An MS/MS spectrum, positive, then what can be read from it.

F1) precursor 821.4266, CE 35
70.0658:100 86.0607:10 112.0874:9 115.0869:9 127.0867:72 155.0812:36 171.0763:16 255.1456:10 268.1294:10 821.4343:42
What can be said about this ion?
Fragments with one fitting formula: 171.0763 C7H11N2O3+, 127.0867 C6H11N2O+, 115.0869 C5H11N2O+, 112.0874 C5H10N3+.
